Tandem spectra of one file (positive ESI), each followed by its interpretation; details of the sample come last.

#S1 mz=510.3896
79.0623 : 35
86.0970 : 59 = C5H12N+
104.1107 : 726
105.1016 : 45
111.1215 : 47
123.1252 : 33
125.0027 : 464
155.0108 : 98 = C3H8O5P+
173.1294 : 47
178.0019 : 38
184.0731 : 1000 = C5H15NO4P+
185.0770 : 85
194.9987 : 55
230.1378 : 33
337.2810 : 76
339.2750 : 60
510.3845 : 114
-> Probably LPC O-18:0, C26H56NO6P, as [M+H]+. Confidence 0.75. Retention 7.4 min.

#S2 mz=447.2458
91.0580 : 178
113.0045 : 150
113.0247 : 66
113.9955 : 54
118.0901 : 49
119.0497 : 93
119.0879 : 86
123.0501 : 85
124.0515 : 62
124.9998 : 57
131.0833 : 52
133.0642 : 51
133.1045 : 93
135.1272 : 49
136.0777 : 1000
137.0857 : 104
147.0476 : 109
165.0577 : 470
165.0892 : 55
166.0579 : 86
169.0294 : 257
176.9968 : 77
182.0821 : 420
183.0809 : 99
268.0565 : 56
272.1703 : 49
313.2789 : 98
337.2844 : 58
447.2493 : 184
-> Tentative composition C20H41NaO7P+. Another ion of the same compound would help confirm this. Much of the strong signal is not assigned to this ion. Retention 7.5 min.

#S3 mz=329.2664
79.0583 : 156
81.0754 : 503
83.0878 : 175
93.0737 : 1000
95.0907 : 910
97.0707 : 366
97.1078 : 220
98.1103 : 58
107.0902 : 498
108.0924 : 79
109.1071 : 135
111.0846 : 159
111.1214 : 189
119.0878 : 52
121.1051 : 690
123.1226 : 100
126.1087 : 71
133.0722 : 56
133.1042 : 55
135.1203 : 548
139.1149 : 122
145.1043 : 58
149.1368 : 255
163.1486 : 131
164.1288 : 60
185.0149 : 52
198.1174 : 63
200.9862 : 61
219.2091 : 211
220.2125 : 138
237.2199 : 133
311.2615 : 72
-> Tentative composition C19H37O4+. This spectrum alone may not be enough to confirm it. Much of the strong signal is not assigned to this ion. Retention 7.5 min.

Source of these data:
Source: Mus musculus
Acquired on: maXis 4G
Material: jejunum
Treatment: taurocholic acid gavage
Extract: methanol-water (7:3)
Title: Bile acids gavage experiment
Keywords: bile acids, mice
MassIVE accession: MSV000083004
